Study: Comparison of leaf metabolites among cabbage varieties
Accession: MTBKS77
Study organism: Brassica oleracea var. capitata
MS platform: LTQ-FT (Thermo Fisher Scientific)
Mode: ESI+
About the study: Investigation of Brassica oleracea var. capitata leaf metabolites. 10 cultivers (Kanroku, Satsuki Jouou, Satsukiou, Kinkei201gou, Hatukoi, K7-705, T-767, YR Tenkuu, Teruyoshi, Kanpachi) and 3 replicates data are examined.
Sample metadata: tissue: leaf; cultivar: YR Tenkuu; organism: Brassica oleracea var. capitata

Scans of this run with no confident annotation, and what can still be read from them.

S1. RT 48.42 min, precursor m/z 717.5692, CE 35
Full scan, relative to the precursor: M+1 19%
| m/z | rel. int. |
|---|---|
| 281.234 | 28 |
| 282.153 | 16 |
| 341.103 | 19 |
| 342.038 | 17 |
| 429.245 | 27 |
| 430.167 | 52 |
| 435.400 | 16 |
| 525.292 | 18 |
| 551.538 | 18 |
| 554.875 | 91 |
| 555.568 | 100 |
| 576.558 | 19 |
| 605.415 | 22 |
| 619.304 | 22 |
Ion formula probably C40H78NO9+. The selected precursor is its M+1 isotope peak.

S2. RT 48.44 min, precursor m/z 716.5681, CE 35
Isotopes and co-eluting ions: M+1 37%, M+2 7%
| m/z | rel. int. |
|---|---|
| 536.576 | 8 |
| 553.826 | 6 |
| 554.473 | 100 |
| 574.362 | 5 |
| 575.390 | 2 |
Ion formula probably C40H78NO9+. This scan alone may not settle the call. (p = 0.69).
Fragment ions: 554.473 C33H64NO5+ | 536.576 C36H74NO+

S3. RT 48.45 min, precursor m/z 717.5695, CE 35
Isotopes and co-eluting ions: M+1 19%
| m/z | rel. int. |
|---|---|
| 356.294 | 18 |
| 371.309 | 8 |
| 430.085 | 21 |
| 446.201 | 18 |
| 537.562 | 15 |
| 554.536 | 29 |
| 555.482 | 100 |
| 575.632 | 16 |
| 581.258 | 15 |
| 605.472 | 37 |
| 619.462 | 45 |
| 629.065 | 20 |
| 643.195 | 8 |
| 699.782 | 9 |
A weak lead: HexCer 34:1;O3, C40H77NO9, [M+H]+. The selected precursor is its M+1 isotope peak. (p = 0.64)

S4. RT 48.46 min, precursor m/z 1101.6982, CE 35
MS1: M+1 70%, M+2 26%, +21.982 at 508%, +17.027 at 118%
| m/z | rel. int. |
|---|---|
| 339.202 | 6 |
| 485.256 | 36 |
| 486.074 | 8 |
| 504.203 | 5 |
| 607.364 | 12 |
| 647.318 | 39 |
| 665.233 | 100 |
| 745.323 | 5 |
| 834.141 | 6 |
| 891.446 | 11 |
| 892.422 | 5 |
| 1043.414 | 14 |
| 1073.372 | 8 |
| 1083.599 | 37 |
Tentatively Aureobasidin A, CCC(C)C1NC(=O)C2CCCN2C(=O)C(Cc2ccccc2)N(C)C(=O)C(Cc2ccccc2)NC(=O)C(C(C)C)N(C)C(=O)C(C(C)CC)OC(=O)C(C(C)(C)O)N(C)C(=O)C(CC(C)C)NC(=O)C(C(C)C)N(C)C1=O or a related isomer (C60H92N8O11, [M+H]+). This scan alone may not settle the call. (p = 0.52).
Fragment ions: 745.323 C38H45N6O10+ | 665.233 C30H33N8O10+
Structure candidates for C60H92N8O11 [M+H]+, most likely first: Aureobasidin A, CCC(C)C1NC(=O)C2CCCN2C(=O)C(Cc2ccccc2)N(C)C(=O)C(Cc2ccccc2)NC(=O)C(C(C)C)N(C)C(=O)C(C(C)CC)OC(=O)C(C(C)(C)O)N(C)C(=O)C(CC(C)C)NC(=O)C(C(C)C)N(C)C1=O 0.52 | CCC(C)C1OC(=O)C(C(C)(C)O)N(C)C(=O)C(CC(C)C)NC(=O)C(C(C)C)N(C)C(=O)C(CC(C)C)NC(=O)C2CCCN2C(=O)C(Cc2ccccc2)N(C)C(=O)C(Cc2ccccc2)NC(=O)C(C(C)C)N(C)C1=O 0.09 | CCC(C)C1NC(=O)C2CCCN2C(=O)C(Cc2ccccc2)N(C)C(=O)C(Cc2ccccc2)NC(=O)C(C(C)C)N(C)C(=O)C(C(C)CC)OC(=O)C(C(O)CC)N(C)C(=O)C(CC(C)C)NC(=O)C(C(C)C)N(C)C1=O 0.05 | CCC(C)C1N=C(O)C2CCCN2C(=O)C(C(O)c2ccccc2)N(C)C(=O)C(Cc2ccccc2)N=C(O)C(C(C)C)N(C)C(=O)C(C(C)CC)OC(=O)C(C(C)C)N(C)C(=O)C(CC(C)C)N=C(O)C(C(C)C)N(C)C1=O 0.04 | not listed 0.30

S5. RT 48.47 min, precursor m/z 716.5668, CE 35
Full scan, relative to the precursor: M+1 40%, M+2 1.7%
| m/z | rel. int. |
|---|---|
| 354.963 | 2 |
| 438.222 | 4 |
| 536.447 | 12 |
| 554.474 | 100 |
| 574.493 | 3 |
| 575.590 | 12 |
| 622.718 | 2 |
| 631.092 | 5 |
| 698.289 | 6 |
Ion formula probably C40H78NO9+. This scan alone may not settle the call. (p = 0.69).
Fragment ions: 554.474 C33H64NO5+

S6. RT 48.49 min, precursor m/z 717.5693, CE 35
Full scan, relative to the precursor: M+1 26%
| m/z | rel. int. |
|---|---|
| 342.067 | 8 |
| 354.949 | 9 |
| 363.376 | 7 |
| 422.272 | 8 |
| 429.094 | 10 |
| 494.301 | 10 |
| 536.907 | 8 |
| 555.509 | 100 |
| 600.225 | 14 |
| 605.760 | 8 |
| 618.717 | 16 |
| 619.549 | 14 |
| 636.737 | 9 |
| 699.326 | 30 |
Ion formula probably C40H78NO9+. The selected precursor is its M+1 isotope peak. (p = 0.67)

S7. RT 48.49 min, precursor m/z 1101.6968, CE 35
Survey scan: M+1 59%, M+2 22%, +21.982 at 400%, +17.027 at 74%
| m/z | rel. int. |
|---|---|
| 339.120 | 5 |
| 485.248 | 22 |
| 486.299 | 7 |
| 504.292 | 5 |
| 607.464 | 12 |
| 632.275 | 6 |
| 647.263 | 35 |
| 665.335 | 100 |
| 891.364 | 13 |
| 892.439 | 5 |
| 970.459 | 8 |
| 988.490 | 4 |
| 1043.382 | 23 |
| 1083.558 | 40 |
Tentatively Aureobasidin A, CCC(C)C1NC(=O)C2CCCN2C(=O)C(Cc2ccccc2)N(C)C(=O)C(Cc2ccccc2)NC(=O)C(C(C)C)N(C)C(=O)C(C(C)CC)OC(=O)C(C(C)(C)O)N(C)C(=O)C(CC(C)C)NC(=O)C(C(C)C)N(C)C1=O or a related isomer (C60H92N8O11, [M+H]+). (p = 0.56).
Fragment ions: 632.275 C33H38N5O8+
Structure candidates for C60H92N8O11 [M+H]+, most likely first: Aureobasidin A, CCC(C)C1NC(=O)C2CCCN2C(=O)C(Cc2ccccc2)N(C)C(=O)C(Cc2ccccc2)NC(=O)C(C(C)C)N(C)C(=O)C(C(C)CC)OC(=O)C(C(C)(C)O)N(C)C(=O)C(CC(C)C)NC(=O)C(C(C)C)N(C)C1=O 0.56 | not listed 0.44

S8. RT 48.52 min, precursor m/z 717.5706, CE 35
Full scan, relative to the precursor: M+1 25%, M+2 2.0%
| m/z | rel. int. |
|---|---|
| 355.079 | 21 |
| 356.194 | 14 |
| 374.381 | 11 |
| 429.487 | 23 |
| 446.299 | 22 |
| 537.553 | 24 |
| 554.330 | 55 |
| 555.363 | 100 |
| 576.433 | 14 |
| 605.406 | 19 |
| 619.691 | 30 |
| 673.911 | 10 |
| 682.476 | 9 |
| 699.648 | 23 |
Ion formula probably C40H78NO9+. The selected precursor is its M+1 isotope peak.

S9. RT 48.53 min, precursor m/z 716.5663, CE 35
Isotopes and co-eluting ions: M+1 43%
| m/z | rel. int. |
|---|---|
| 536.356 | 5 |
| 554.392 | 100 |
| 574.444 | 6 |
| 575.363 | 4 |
Ion formula probably C40H78NO9+. This scan alone may not settle the call. Some main peaks are unassigned, so the spectrum may be mixed.

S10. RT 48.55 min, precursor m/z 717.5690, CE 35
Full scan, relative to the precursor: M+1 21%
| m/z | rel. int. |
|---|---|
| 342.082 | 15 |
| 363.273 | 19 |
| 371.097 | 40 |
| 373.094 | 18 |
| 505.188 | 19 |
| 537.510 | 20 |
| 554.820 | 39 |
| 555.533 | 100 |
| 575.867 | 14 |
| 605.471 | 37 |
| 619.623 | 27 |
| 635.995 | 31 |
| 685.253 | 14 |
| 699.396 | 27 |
Ion formula probably C40H78NO9+. The selected precursor is its M+1 isotope peak.

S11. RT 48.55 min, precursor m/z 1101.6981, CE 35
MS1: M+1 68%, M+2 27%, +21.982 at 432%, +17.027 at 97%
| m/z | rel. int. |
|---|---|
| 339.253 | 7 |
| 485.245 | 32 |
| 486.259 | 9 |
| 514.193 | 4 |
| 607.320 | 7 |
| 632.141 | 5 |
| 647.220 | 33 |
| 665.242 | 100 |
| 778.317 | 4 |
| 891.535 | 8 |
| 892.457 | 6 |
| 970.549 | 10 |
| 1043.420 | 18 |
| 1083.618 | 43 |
Tentatively Aureobasidin A, CCC(C)C1NC(=O)C2CCCN2C(=O)C(Cc2ccccc2)N(C)C(=O)C(Cc2ccccc2)NC(=O)C(C(C)C)N(C)C(=O)C(C(C)CC)OC(=O)C(C(C)(C)O)N(C)C(=O)C(CC(C)C)NC(=O)C(C(C)C)N(C)C1=O or a related isomer (C60H92N8O11, [M+H]+). This scan alone may not settle the call. (p = 0.52).
Fragment ions: 970.549 C54H76N5O11+ | 665.242 C33H37N4O11+
Structure candidates for C60H92N8O11 [M+H]+, most likely first: Aureobasidin A, CCC(C)C1NC(=O)C2CCCN2C(=O)C(Cc2ccccc2)N(C)C(=O)C(Cc2ccccc2)NC(=O)C(C(C)C)N(C)C(=O)C(C(C)CC)OC(=O)C(C(C)(C)O)N(C)C(=O)C(CC(C)C)NC(=O)C(C(C)C)N(C)C1=O 0.52 | CCC(C)C1OC(=O)C(C(C)(C)O)N(C)C(=O)C(CC(C)C)NC(=O)C(C(C)C)N(C)C(=O)C(CC(C)C)NC(=O)C2CCCN2C(=O)C(Cc2ccccc2)N(C)C(=O)C(Cc2ccccc2)NC(=O)C(C(C)C)N(C)C1=O 0.09 | CCC(C)C1NC(=O)C2CCCN2C(=O)C(Cc2ccccc2)N(C)C(=O)C(Cc2ccccc2)NC(=O)C(C(C)C)N(C)C(=O)C(C(C)CC)OC(=O)C(C(O)CC)N(C)C(=O)C(CC(C)C)NC(=O)C(C(C)C)N(C)C1=O 0.05 | CCC(C)C1N=C(O)C2CCCN2C(=O)C(C(O)c2ccccc2)N(C)C(=O)C(Cc2ccccc2)N=C(O)C(C(C)C)N(C)C(=O)C(C(C)CC)OC(=O)C(C(C)C)N(C)C(=O)C(CC(C)C)N=C(O)C(C(C)C)N(C)C1=O 0.03 | CCC(C)C1NC(=O)C2CCCN2C(=O)C(Cc2ccccc2)N(C)C(=O)C(Cc2ccccc2)NC(=O)C(C(C)C)N(C)C(=O)C(C(C)CC)OC(=O)C(C(C)CO)N(C)C(=O)C(CC(C)C)NC(=O)C(C(C)C)N(C)C1=O 0.03 | not listed 0.28

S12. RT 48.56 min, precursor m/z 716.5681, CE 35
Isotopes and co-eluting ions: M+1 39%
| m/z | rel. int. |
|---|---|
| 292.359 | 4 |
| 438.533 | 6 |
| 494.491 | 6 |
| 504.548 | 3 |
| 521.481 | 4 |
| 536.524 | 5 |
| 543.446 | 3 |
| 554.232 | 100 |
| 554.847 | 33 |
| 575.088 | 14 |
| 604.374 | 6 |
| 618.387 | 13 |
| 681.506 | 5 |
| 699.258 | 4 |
Ion formula probably C40H78NO9+. This scan alone may not settle the call. Some main peaks are unassigned, so the spectrum may be mixed.

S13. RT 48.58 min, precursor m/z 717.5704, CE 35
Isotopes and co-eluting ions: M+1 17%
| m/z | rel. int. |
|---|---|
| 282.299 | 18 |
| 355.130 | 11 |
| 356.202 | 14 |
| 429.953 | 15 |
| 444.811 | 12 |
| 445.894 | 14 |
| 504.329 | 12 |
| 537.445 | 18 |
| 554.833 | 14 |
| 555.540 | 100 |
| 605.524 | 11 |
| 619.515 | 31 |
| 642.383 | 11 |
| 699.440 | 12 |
A weak lead: HexCer 34:1;O3, C40H77NO9, [M+H]+. The selected precursor is its M+1 isotope peak. (p = 0.63)

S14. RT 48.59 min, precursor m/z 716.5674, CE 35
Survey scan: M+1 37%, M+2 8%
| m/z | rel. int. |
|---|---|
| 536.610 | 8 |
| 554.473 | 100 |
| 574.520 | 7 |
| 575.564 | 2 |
Ion formula probably C40H78NO9+. This scan alone may not settle the call. (p = 0.69).
Fragment ions: 574.520 C37H68NO3+ | 554.473 C33H64NO5+

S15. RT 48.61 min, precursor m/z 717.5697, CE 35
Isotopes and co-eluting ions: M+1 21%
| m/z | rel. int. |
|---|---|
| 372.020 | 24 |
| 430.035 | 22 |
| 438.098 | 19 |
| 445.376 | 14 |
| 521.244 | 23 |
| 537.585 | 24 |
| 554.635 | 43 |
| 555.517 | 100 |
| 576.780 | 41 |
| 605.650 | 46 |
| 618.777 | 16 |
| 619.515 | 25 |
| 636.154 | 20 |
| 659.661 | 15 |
Ion formula probably C40H78NO9+. The selected precursor is its M+1 isotope peak.

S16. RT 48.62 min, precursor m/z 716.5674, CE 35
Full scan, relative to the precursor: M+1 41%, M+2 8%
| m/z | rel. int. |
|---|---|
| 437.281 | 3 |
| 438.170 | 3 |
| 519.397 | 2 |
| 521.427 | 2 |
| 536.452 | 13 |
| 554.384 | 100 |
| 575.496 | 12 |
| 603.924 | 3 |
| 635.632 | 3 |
Ion formula probably C40H78NO9+. This scan alone may not settle the call. Some main peaks are unassigned, so the spectrum may be mixed.

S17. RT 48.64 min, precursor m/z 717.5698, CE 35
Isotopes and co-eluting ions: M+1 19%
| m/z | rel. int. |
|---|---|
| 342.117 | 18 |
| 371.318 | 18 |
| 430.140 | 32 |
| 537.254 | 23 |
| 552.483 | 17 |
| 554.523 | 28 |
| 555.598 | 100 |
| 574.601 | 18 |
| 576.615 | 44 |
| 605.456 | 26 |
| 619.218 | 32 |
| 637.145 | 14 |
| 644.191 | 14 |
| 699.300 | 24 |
Ion formula probably C40H78NO9+. The selected precursor is its M+1 isotope peak.

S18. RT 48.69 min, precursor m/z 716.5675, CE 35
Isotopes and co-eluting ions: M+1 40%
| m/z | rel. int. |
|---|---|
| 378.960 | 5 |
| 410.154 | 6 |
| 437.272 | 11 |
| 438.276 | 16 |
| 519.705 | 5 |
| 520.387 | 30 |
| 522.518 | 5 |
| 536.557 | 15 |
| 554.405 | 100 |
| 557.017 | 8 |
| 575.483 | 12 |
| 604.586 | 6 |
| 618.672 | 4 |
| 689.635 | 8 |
Ion formula probably C40H78NO9+. This scan alone may not settle the call. Some main peaks are unassigned, so the spectrum may be mixed.

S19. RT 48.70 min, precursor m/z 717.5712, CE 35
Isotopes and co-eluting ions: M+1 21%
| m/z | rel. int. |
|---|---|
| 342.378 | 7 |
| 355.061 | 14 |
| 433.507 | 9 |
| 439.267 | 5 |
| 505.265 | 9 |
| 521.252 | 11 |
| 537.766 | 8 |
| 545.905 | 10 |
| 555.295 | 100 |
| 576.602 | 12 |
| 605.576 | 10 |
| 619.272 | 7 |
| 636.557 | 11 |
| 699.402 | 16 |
Ion formula probably C40H78NO9+. The selected precursor is its M+1 isotope peak.

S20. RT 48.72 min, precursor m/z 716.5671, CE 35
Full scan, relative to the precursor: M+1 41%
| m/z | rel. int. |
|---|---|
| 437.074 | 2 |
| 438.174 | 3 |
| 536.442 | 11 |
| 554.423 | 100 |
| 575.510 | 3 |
Ion formula probably C40H78NO9+. This scan alone may not settle the call. (p = 0.71).
Fragment ions: 554.423 C28H60NO9+

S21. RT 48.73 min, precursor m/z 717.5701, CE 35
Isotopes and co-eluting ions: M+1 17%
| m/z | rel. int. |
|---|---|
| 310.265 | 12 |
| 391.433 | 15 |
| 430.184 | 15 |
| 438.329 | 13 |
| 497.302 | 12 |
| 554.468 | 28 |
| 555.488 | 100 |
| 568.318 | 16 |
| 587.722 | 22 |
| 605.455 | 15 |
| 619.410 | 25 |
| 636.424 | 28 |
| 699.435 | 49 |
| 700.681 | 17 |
Ion formula probably C40H78NO9+. The selected precursor is its M+1 isotope peak.

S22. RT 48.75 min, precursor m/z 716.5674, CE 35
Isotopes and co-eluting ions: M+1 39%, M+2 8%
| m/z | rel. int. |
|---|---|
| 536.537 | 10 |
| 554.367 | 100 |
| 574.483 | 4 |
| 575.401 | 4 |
Ion formula probably C40H78NO9+. This scan alone may not settle the call. Some main peaks are unassigned, so the spectrum may be mixed.

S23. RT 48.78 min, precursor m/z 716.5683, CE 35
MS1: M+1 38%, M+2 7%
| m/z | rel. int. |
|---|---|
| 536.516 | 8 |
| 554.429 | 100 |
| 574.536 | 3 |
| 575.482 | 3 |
Ion formula probably C40H78NO9+. This scan alone may not settle the call. (p = 0.71).
Fragment ions: 554.429 C28H60NO9+ | 536.516 C38H66N+

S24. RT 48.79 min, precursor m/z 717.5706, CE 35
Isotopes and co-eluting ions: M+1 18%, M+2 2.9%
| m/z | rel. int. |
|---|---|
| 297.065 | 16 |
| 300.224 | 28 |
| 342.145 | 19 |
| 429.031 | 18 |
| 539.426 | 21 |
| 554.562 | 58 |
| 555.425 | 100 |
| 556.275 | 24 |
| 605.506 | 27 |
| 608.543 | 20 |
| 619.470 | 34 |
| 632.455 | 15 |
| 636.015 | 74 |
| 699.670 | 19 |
Ion formula probably C40H78NO9+. The selected precursor is its M+1 isotope peak.

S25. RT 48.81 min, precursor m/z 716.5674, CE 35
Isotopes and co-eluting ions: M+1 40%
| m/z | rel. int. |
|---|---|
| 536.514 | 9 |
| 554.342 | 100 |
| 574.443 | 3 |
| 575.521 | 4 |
Ion formula probably C40H78NO9+. This scan alone may not settle the call. Some main peaks are unassigned, so the spectrum may be mixed.

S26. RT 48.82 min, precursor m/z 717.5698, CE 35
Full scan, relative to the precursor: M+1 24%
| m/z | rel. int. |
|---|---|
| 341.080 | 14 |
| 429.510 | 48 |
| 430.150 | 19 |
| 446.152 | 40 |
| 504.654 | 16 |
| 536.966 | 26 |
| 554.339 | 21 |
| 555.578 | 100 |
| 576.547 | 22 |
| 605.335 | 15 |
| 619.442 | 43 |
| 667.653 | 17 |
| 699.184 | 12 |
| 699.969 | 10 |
Ion formula probably C40H78NO9+. The selected precursor is its M+1 isotope peak.

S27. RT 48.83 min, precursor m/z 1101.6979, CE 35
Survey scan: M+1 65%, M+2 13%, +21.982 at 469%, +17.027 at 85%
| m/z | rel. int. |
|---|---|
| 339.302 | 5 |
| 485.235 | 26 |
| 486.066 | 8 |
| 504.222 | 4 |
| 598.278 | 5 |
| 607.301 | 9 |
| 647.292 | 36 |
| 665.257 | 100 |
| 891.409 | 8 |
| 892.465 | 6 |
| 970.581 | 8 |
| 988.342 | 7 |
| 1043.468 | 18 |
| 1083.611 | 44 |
Tentatively Aureobasidin A, CCC(C)C1NC(=O)C2CCCN2C(=O)C(Cc2ccccc2)N(C)C(=O)C(Cc2ccccc2)NC(=O)C(C(C)C)N(C)C(=O)C(C(C)CC)OC(=O)C(C(C)(C)O)N(C)C(=O)C(CC(C)C)NC(=O)C(C(C)C)N(C)C1=O or a related isomer (C60H92N8O11, [M+H]+). (p = 0.56).
Fragment ions: 665.257 C32H37N6O10+
Structure candidates for C60H92N8O11 [M+H]+, most likely first: Aureobasidin A, CCC(C)C1NC(=O)C2CCCN2C(=O)C(Cc2ccccc2)N(C)C(=O)C(Cc2ccccc2)NC(=O)C(C(C)C)N(C)C(=O)C(C(C)CC)OC(=O)C(C(C)(C)O)N(C)C(=O)C(CC(C)C)NC(=O)C(C(C)C)N(C)C1=O 0.56 | not listed 0.44

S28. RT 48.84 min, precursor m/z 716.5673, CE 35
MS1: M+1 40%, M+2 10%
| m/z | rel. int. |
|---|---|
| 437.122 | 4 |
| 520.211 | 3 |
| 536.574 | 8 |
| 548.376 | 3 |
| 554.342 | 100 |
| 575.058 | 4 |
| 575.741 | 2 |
Ion formula probably C40H78NO9+. This scan alone may not settle the call. Some main peaks are unassigned, so the spectrum may be mixed.

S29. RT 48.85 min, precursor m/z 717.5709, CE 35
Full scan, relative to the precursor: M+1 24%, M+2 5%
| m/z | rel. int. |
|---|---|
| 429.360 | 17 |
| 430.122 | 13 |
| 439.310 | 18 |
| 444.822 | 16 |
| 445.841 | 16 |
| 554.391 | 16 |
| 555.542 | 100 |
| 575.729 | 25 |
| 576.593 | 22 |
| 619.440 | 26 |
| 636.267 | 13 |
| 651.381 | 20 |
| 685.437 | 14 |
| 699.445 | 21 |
Ion formula probably C40H78NO9+. The selected precursor is its M+1 isotope peak.
